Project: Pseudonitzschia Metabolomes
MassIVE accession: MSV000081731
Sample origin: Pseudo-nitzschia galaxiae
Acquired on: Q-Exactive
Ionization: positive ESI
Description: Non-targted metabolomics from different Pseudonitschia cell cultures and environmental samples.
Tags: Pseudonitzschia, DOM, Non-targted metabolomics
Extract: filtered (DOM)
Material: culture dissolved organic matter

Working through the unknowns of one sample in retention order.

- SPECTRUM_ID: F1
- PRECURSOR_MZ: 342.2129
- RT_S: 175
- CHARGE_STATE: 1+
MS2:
87.044; 630 C4H7O2+
89.060; 552 C4H9O2+
103.039; 999 C4H7O3+
131.070; 342 C6H11O3+
133.086; 378 C6H13O3+
177.112; 180 C8H17O4+
269.160; 256 C11H25O7+ (C3H7NO lost)
278.103; 211
297.155; 771 C12H25O8+ (C2H7N lost)
324.110; 210
//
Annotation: [M+NH4]+ of C14H28O8; a weak lead is CCOC(=O)COCCOCCOCCOCCOCCO or something close to it.
Ranked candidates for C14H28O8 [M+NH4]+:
- CCOC(=O)COCCOCCOCCOCCOCCO 0.42
- none of these 0.58

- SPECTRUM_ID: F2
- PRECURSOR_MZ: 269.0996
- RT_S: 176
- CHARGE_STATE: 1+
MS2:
163.075; 183 C10H11O2+
181.084; 94 C8H14NaO3+ (C3H4O3 lost)
191.071; 107 C11H11O3+ (H7NaO3 lost)
205.085; 147
207.101; 93
209.081; 104 C11H13O4+ (H5NaO2 lost)
223.097; 123
233.082; 122
251.092; 161
269.100; 999 precursor
//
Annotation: Likely formula C11H18O6 ([M+Na]+, ion C11H18NaO6+).

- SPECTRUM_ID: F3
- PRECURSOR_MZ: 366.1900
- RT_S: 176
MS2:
91.054; 10 C7H7+
109.065; 17 C7H9O+
124.076; 158 C7H10NO+
137.060; 21 C8H9O2+
155.071; 120 C8H11O3+
322.201; 19 C18H28NO4+ (CO2 lost)
334.168; 44
348.110; 10
348.178; 104
366.192; 999 precursor
//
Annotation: Tentative composition C19H28NO6+.

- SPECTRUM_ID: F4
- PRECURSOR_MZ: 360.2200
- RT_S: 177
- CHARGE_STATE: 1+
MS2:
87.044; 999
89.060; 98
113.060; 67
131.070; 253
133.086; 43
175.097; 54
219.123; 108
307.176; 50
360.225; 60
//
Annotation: Tentative formulas, best first: C18H34NO4S+ 0.64. The first would be C18H33NO4S as [M+H]+. If C18H34NO4S+: assigned ions: 175.097 C8H15O4+, 131.070 C6H11O3+, 113.060 C6H9O2+, 87.044 C4H7O2+. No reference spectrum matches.

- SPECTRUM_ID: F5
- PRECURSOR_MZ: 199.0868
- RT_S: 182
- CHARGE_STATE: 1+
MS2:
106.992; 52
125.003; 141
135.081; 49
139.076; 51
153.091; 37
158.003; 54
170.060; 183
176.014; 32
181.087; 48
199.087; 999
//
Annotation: Tentative composition C12H11N2O+. This scan alone may not settle the call.

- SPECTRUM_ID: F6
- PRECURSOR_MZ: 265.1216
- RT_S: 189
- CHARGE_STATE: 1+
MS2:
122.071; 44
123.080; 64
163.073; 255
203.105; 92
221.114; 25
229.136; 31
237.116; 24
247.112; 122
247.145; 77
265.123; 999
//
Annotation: Tentative composition C18H17O2+. This spectrum alone may not be enough to confirm it.

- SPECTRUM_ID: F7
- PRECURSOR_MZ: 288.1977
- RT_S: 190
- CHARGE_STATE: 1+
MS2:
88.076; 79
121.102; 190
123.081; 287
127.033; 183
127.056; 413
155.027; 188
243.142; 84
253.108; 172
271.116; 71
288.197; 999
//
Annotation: Low-mass fragments fit 123.081 C8H11O+, 121.102 C9H13+, 88.076 C4H10NO+. No formula scored well. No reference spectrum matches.

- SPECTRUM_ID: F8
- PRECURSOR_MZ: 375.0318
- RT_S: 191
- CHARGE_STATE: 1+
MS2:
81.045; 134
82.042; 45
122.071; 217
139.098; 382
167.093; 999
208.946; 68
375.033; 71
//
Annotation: Low-mass fragments fit 139.098 C6H11N4+, 81.045 C4H5N2+. No formula scored well. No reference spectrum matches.

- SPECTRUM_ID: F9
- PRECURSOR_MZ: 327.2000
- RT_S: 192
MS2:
89.060; 999 C4H9O2+
133.086; 564 C6H13O3+
177.113; 107 C8H17O4+
309.100; 32
//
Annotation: [M+H]+ of C14H30O8; a weak lead is heptaethylene glycol, OCCOCCOCCOCCOCCOCCOCCO or something close to it.
Ranked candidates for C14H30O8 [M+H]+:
- heptaethylene glycol, OCCOCCOCCOCCOCCOCCOCCO 0.14
- none of these 0.86

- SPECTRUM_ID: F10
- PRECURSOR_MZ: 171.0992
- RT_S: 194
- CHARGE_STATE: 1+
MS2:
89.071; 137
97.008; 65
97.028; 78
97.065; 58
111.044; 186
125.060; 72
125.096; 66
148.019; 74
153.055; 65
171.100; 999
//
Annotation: Low-mass fragments fit 125.060 C7H9O2+, 111.044 C6H7O2+, 97.028 C5H5O2+. No formula scored well. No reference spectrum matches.

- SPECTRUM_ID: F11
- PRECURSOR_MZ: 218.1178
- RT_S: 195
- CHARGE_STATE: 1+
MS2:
137.096; 36 C9H13O+ (C4H3NO lost)
148.076; 45 C9H10NO+ (C4H6O lost)
149.084; 117 C9H11NO+•
155.107; 34
160.076; 39 C10H10NO+ (C3H6O lost)
165.092; 64 C10H13O2+ (C3H3N lost)
183.102; 153
190.123; 71 C12H16NO+ (CO lost)
200.107; 113 C13H14NO+ (H2O lost)
218.118; 999 precursor
//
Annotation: Composition C13H16NO2+; not identified further.

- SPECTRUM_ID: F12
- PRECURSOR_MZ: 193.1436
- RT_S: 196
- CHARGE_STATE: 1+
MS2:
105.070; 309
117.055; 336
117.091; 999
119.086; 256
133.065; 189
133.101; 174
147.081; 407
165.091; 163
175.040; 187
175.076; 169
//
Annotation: Likely formula C9H20O4 ([M+H]+, ion C9H21O4+).

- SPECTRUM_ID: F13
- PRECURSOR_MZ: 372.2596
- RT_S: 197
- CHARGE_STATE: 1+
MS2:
89.060; 946 C4H9O2+
100.112; 133
133.086; 999 C6H13O3+
177.112; 329 C8H17O4+
183.158; 118
210.150; 268
211.152; 484
327.202; 778 C14H31O8+ (C2H7N lost)
338.216; 285
355.243; 300
//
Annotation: Likely formula C16H34O8 ([M+NH4]+, ion C16H38NO8+). Class: Organooxygen compounds.
Ranked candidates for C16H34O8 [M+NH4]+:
- CCOCCOCCOCCOCCOCCOCCOCCO 0.20
- none of these 0.80

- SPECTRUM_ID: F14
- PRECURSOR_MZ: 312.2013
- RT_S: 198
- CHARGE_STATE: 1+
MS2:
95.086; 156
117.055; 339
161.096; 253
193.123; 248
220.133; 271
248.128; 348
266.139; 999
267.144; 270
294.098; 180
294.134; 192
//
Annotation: Composition C13H30NO7+; not identified further. This scan alone may not settle the call.

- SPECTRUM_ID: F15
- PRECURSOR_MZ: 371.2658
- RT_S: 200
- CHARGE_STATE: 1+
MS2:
100.112; 137 C6H14N+
128.071; 153 C6H10NO2+ from *C(=O)CCCCC(N)=O
182.154; 222 C11H20NO+
209.165; 95 C12H21N2O+
210.149; 999 C12H20NO2+
227.176; 223 C12H23N2O2+ from *CCCCCCNC(=O)CCCCC(N)=O
244.202; 180 C12H26N3O2+ from *NCCCCCCNC(=O)CCCCC(N)=O
337.212; 315
354.240; 342 C18H32N3O4+ (NH3 lost)
371.266; 225 precursor
//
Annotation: [M+H]+ of C18H34N4O4, probably N'-[6-[(6-amino-6-oxohexanoyl)amino]hexyl]hexanediamide, NC(=O)CCCCC(=O)NCCCCCCNC(=O)CCCCC(N)=O.
Ranked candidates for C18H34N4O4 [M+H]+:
- N'-[6-[(6-amino-6-oxohexanoyl)amino]hexyl]hexanediamide, NC(=O)CCCCC(=O)NCCCCCCNC(=O)CCCCC(N)=O 0.76
- none of these 0.24

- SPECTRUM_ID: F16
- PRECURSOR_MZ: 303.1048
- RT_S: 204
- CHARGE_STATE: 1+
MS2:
97.065; 7 C6H9O+
105.070; 9 C8H9+
109.065; 7 C7H9O+
121.065; 8 C8H9O+
141.055; 8 C7H9O3+
217.106; 18 C10H17O5+ (CH3NaO3 lost)
239.091; 6
245.100; 136 C9H18NaO6+ (C2H2O2 lost)
285.088; 9
303.105; 999 precursor
//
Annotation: Tentative composition C11H20NaO8+. This scan alone may not settle the call.

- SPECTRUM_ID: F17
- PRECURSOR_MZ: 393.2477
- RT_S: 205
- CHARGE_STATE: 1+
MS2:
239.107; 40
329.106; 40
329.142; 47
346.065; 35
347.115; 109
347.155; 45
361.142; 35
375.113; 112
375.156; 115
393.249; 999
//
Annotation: Composition C18H34N4NaO4+; not identified further. Another ion of the same compound would help confirm this.

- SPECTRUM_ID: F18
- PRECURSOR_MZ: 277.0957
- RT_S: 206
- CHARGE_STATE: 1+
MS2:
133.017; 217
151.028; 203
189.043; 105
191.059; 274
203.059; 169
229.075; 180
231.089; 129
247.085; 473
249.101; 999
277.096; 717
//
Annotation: Probably not a sample metabolite as such: calcium adduct ion, CaC10H21O6+.

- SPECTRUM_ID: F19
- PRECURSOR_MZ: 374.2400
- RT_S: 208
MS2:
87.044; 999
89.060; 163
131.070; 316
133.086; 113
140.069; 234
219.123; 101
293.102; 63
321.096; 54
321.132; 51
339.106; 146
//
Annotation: Low-mass fragments fit 133.086 C6H13O3+, 131.070 C6H11O3+, 89.060 C4H9O2+, 87.044 C4H7O2+. No formula scored well. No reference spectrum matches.

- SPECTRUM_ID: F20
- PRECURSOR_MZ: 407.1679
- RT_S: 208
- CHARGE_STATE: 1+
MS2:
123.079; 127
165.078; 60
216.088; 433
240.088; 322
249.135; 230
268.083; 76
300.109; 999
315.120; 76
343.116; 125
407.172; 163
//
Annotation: No formula scored well. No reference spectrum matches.

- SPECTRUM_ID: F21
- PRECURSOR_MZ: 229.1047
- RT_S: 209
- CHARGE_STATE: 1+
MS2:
123.081; 345 C8H11O+
147.081; 164
151.076; 269 C9H11O2+ (H7NaO3 lost)
165.091; 315
169.086; 130 C9H13O3+ (H5NaO2 lost)
181.098; 125
183.102; 131
193.086; 397
211.097; 131
229.105; 999 precursor
//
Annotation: Tentative composition C9H18NaO5+.

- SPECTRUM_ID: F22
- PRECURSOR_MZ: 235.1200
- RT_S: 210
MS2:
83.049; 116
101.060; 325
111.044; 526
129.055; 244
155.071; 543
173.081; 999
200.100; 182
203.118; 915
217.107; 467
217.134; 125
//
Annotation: Low-mass fragments fit 101.060 C5H9O2+, 83.049 C5H7O+. No formula scored well. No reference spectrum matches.

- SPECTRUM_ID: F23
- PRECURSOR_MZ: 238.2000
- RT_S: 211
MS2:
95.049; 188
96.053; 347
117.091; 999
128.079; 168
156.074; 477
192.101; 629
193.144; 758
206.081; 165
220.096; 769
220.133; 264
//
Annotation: Tentative composition C11H28NO4+.

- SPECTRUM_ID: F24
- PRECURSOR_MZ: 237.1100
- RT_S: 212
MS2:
89.060; 36 C4H9O2+
95.049; 133 C6H7O+
113.060; 79 C6H9O2+
119.070; 81 C5H11O3+
127.075; 126 C7H11O2+
141.055; 59 C7H9O3+ (C4H9NaO lost)
145.086; 39 C7H13O3+ (C4H5NaO lost)
155.071; 248 C8H11O3+ (C3H7NaO lost)
191.070; 44
237.110; 999 precursor
//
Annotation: Likely formula C11H18O4 ([M+Na]+, ion C11H18NaO4+).

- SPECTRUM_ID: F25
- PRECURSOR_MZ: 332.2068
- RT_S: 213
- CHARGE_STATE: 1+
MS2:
127.076; 453 C7H11O2+
167.106; 256 C10H15O2+
169.086; 432 C9H13O3+
177.068; 999
185.118; 574 C10H17O3+
229.163; 446
251.128; 220 C14H19O4+ (C2H11NO2 lost)
269.139; 236 C14H21O5+ (C2H9NO lost)
287.081; 931
287.148; 262 C14H23O6+ (C2H7N lost)
//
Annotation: Likely formula C16H26O6 ([M+NH4]+, ion C16H30NO6+). This scan alone may not settle the call.

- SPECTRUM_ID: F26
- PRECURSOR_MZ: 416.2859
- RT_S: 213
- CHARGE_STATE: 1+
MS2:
87.044; 43 C4H7O2+
89.060; 999 C4H9O2+
107.070; 30
133.086; 942 C6H13O3+
177.112; 352 C8H17O4+
221.138; 40
283.175; 70 C12H27O7+
327.202; 61 C14H31O8+ (C4H11NO lost)
371.228; 552 C16H35O9+ (C2H7N lost)
416.287; 90 precursor
//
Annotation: Likely formula C18H38O9 ([M+NH4]+, ion C18H42NO9+).
Ranked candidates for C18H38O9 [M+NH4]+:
- 3,6,9,12,15,18,21,24-octaoxahexacosan-1-ol, CCOCCOCCOCCOCCOCCOCCOCCOCCO 0.41
- none of these 0.59

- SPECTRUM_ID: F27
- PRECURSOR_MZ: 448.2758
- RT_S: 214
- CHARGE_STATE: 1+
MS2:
87.044; 999 C4H7O2+
89.060; 211 C4H9O2+
95.049; 56 C6H7O+
113.060; 149 C6H9O2+
131.070; 160 C6H11O3+
133.086; 130 C6H13O3+
175.097; 55 C8H15O4+
177.112; 40 C8H17O4+
219.123; 72 C10H19O5+
395.228; 52 C18H35O9+ (2 H2O + NH3 lost)
//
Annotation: Tentative composition C18H42NO11+.

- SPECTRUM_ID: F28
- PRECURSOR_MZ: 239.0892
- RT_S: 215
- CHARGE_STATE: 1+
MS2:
119.086; 32
147.081; 35
151.075; 40 C9H11O2+ (CH5NaO3 lost)
161.097; 32
179.071; 32
193.084; 999 C9H14NaO3+ (CH2O2 lost)
193.122; 34
221.078; 102 C10H14NaO4+ (H2O lost)
221.118; 33
239.089; 926 precursor
//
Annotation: Likely formula C10H16O5 ([M+Na]+, ion C10H16NaO5+).

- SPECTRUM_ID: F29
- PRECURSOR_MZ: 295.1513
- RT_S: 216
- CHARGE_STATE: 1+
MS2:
207.100; 52 C10H16NaO3+ (C4H8O2 lost)
237.110; 986 C11H18NaO4+ (C3H6O lost)
251.096; 32
277.075; 42
295.152; 999 precursor
//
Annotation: Tentative composition C14H24NaO5+. Another ion of the same compound would help confirm this.

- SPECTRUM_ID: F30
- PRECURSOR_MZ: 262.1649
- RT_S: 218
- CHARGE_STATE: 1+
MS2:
121.065; 71 C8H9O+
124.076; 82 C7H10NO+
185.082; 81 C9H13O4+ (C3H11NO lost)
199.097; 109 C10H15O4+ (C2H9NO lost)
202.108; 999 C9H16NO4+ (C3H8O lost)
209.081; 190
216.139; 104
227.092; 113
244.134; 68
244.170; 89
//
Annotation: Tentative composition C12H24NO5+.

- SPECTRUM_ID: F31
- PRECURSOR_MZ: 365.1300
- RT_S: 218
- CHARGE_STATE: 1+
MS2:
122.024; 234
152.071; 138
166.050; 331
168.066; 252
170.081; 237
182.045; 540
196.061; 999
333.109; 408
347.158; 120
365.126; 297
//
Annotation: Low-mass fragments fit 170.081 C8H12NO3+, 168.066 C8H10NO3+, 152.071 C8H10NO2+. No formula scored well. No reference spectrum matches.

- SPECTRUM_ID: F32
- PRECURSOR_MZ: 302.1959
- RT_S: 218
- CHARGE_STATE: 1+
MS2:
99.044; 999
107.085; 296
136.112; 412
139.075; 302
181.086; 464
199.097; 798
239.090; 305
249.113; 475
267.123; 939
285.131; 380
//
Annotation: Tentative composition C15H28NO5+.

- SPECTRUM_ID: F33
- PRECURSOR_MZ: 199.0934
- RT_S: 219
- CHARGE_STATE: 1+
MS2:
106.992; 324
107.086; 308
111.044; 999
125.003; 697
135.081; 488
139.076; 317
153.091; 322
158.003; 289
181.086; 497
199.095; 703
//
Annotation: No formula scored well. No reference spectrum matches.

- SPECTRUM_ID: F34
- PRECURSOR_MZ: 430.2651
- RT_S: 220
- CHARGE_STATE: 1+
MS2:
87.044; 686 C4H7O2+
89.060; 687 C4H9O2+
103.039; 999 C4H7O3+
110.072; 236
122.071; 281
123.080; 297 C8H11O+
124.087; 385
133.086; 641 C6H13O3+
177.113; 237 C8H17O4+
385.209; 473 C16H33O10+ (C2H7N lost)
//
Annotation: Likely formula C18H36O10 ([M+NH4]+, ion C18H40NO10+).
Ranked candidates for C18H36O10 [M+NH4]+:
- CCOC(=O)COCCOCCOCCOCCOCCOCCOCCO 0.35
- COC(=O)CCOCCOCCOCCOCCOCCOCCOCCO 0.13
- none of these 0.52
